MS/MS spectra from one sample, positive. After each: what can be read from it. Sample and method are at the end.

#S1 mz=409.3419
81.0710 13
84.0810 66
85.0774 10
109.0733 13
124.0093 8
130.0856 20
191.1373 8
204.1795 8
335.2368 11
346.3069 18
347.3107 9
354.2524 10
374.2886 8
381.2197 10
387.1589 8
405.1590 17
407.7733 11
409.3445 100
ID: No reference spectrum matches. No formula scored well. Fragments with one fitting formula: 130.0856 C6H12NO2+, 84.0810 C5H10N+. RT 280 s.

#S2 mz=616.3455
122.0603 20 C7H8NO+
140.0708 8 C7H10NO2+
152.0690 9
170.0820 8
188.0917 48 C8H14NO4+
206.1019 10 C8H16NO5+
220.0345 8
313.2739 65 C19H37O3+
314.2823 9
514.2933 10
532.3029 100 C26H47NO8P+ (CH8O4 lost)
533.3069 22
562.3134 13 C27H49NO9P+ (3 H2O lost)
563.3112 5
580.3237 27 C27H51NO10P+ (2 H2O lost)
581.3236 11
598.3367 15
616.3444 20 C27H55NO12P+ (precursor)
ID: Likely formula C27H54NO12P ([M+H]+, ion C27H55NO12P+). Class: Glycerophospholipids. Estimated probability 0.84. RT 282 s.
Chance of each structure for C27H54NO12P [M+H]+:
CCCCCCCCCCCCCCCC(=O)OCC(O)COP(=O)(O)OCCNCC1(O)OCC(O)C(O)C1O: 0.34
CCCCCCCCCCCCCCCC(=O)OC(CO)COP(=O)(O)OCCNCC1(O)OCC(O)C(O)C1O: 0.12
not listed: 0.54

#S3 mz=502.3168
91.0533 23 C7H7+
93.0697 21 C7H9+
95.0836 27
105.0686 23
109.1000 34 C8H13+
119.0848 49 C9H11+
121.1009 41 C9H13+
133.1015 69 C10H13+
145.1005 43 C11H13+
147.1158 52 C11H15+
161.1313 29 C12H17+
203.1782 100 C15H23+
243.2124 25
261.2204 60 C18H29O+
352.2375 21
422.3138 26
466.2975 80
467.2971 33
ID: Ion formula probably C29H44NO6+. Estimated probability 0.57. RT 284 s.

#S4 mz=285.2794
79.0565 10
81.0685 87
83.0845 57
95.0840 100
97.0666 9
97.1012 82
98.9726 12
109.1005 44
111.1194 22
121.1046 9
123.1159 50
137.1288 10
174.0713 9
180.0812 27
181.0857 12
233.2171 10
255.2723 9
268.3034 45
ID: Ion formula probably C18H37O2+. Another ion of the same compound would help confirm this. RT 315 s.

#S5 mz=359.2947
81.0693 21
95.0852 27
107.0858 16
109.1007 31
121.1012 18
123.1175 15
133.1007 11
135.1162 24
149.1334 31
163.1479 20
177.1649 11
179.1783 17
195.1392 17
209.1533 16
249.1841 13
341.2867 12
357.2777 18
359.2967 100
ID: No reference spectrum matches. No formula scored well. Fragments with one fitting formula: 163.1479 C12H19+, 135.1162 C10H15+, 133.1007 C10H13+, 121.1012 C9H13+, 109.1007 C8H13+, 95.0852 C7H11+, 81.0693 C6H9+. RT 317 s.

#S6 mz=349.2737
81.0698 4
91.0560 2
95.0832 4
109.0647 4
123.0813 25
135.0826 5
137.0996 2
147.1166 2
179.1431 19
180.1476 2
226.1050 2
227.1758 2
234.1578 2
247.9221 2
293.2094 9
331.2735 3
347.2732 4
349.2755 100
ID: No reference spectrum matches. No formula scored well. Losses from the precursor: C4H8 to 293.2094. Fragments with one fitting formula: 147.1166 C11H15+, 109.0647 C7H9O+, 81.0698 C6H9+. RT 334 s.

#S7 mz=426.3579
80.0550 4
83.0861 5 C6H11+
85.0277 27 C4H5O2+
89.0585 21
95.0852 3 C7H11+
102.0679 4
111.0732 3
124.0817 4
133.0857 19
134.0884 3
144.0976 5
165.0912 28 C10H13O2+
177.1106 4
283.1812 3
367.2845 5 C22H39O4+ (C3H9N lost)
424.2741 19
424.7734 9
426.3581 100 C25H48NO4+ (precursor)
ID: Ion formula probably C25H48NO4+. Estimated probability 0.55. RT 336 s.

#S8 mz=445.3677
165.0912 100 C10H13O2+
166.0950 8
425.3220 10
443.3357 10
ID: Composition C29H49O3+; not identified further. A better scan would help confirm this. Estimated probability 0.98. RT 346 s.
Chance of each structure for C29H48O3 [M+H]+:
Cc1c(C)c2c(c(C)c1O)CC(=O)C(C)(CCCC(C)CCCC(C)CCCC(C)C)O2: 0.08
Cc1c(C)c2c(c(C)c1O)CCC(C)(CCCC(C)CCCC(C)CCCC1(C)CO1)O2 (in silico): 0.06
Cc1c(C)c2c(c(C)c1O)CCC(C)(CCCC(C)CCCC(C)CCC1OC1(C)C)O2 (in silico): 0.03
not listed: 0.83

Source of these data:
Sample origin: Homo sapiens
Mass spectrometer: maXis
Material: feces (swab extract)
Extract: 90% ethanol
Method: RP C18 LC-MS/MS positive, maXis qTOF
Project: AMG 500 antibiotics 09222016
